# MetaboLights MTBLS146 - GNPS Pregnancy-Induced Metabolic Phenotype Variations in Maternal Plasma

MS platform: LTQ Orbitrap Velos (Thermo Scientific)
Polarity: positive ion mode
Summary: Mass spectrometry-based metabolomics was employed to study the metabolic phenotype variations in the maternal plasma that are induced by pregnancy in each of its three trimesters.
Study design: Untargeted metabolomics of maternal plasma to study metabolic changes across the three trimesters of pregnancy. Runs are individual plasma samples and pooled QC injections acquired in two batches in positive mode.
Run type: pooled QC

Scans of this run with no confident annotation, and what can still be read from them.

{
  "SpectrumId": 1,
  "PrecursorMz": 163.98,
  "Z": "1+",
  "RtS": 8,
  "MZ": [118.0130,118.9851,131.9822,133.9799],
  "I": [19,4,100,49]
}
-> Likely inorganic or metal-containing ion. A better scan would help confirm this. (p = 0.78)

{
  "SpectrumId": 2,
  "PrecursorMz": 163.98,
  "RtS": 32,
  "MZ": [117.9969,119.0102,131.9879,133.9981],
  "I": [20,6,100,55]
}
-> Likely inorganic or metal-containing ion. A better scan would help confirm this. (p = 0.78)

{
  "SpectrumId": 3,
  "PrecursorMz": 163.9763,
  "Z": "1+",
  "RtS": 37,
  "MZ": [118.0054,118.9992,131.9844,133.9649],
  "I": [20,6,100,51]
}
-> Likely nickel adduct ion: NiC7H6O+. A better scan would help confirm this. (p = 0.70)

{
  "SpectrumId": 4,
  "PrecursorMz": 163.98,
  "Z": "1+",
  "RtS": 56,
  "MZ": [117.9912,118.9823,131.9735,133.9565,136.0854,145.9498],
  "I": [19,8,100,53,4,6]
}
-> Likely inorganic or metal-containing ion. A better scan would help confirm this. (p = 0.78)

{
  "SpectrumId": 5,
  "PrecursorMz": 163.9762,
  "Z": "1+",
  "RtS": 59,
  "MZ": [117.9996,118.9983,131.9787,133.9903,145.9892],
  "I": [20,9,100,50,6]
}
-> Likely nickel adduct ion: NiC7H6O+. A better scan would help confirm this. (p = 0.67)

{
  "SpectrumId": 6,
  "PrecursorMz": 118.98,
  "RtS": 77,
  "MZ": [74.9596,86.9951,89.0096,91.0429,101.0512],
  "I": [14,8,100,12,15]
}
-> Likely inorganic or metal-containing ion. A better scan would help confirm this. (p = 0.78)

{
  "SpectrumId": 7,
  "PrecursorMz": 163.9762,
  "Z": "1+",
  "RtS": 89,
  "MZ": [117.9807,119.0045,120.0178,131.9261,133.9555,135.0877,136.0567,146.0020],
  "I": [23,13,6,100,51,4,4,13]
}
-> Likely inorganic or metal-containing ion. A better scan would help confirm this. (p = 0.77)

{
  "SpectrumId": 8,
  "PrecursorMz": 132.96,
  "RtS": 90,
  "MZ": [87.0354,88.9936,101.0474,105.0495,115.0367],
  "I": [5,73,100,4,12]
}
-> Likely inorganic or metal-containing ion. A better scan would help confirm this. (p = 0.78)

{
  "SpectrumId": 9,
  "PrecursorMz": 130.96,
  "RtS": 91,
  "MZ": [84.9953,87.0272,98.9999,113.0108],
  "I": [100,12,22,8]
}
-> Likely inorganic or metal-containing ion. A better scan would help confirm this. (p = 0.78)

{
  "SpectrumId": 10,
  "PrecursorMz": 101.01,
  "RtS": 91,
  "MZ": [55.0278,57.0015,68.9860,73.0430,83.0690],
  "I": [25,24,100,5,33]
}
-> Likely inorganic or metal-containing ion. A better scan would help confirm this. (p = 0.72)

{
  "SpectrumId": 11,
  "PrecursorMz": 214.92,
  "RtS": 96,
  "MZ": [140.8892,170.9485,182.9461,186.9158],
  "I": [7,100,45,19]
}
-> Likely inorganic or metal-containing ion. (p = 0.80)

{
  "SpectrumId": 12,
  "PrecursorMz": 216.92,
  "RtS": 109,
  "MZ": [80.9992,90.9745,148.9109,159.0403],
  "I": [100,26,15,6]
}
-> Likely inorganic or metal-containing ion. A better scan would help confirm this. (p = 0.78)

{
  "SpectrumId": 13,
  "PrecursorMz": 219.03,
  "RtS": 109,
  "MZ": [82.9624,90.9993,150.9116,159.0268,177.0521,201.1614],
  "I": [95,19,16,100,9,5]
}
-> Likely inorganic or metal-containing ion. A better scan would help confirm this. (p = 0.78)

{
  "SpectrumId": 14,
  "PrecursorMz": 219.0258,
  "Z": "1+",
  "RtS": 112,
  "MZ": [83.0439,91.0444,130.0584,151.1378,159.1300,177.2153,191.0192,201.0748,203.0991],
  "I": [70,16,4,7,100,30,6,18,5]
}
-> Likely inorganic or metal-containing ion. A better scan would help confirm this. (p = 0.75)

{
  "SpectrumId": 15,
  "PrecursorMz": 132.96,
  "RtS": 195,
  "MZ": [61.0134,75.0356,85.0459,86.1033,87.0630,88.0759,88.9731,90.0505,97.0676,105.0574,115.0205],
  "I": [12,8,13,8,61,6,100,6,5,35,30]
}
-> Likely inorganic or metal-containing ion. A better scan would help confirm this. (p = 0.78)

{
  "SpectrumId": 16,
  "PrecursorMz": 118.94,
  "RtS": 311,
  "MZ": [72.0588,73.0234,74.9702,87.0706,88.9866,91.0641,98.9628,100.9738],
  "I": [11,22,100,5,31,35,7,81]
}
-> Likely inorganic or metal-containing ion. A better scan would help confirm this. (p = 0.78)

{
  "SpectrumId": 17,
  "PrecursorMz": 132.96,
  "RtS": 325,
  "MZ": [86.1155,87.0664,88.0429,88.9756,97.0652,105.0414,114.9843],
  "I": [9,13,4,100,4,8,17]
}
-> Likely inorganic or metal-containing ion. A better scan would help confirm this. (p = 0.78)

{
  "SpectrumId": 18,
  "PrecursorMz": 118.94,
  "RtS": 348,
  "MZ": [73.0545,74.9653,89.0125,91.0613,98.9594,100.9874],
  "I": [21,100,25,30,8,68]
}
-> Likely inorganic or metal-containing ion. A better scan would help confirm this. (p = 0.78)

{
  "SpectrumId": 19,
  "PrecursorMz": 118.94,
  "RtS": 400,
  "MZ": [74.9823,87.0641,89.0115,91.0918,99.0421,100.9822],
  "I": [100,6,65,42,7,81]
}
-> Likely inorganic or metal-containing ion. (p = 0.80)

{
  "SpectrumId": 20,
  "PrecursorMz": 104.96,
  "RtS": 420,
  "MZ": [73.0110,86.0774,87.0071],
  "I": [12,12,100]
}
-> Likely inorganic or metal-containing ion. A better scan would help confirm this. (p = 0.78)

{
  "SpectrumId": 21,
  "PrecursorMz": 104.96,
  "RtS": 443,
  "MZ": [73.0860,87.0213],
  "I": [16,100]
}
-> Likely inorganic or metal-containing ion. A better scan would help confirm this. (p = 0.78)

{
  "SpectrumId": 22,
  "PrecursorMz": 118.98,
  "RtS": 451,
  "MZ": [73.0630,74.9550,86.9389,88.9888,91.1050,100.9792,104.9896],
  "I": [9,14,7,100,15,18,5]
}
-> Likely inorganic or metal-containing ion. A better scan would help confirm this. (p = 0.78)
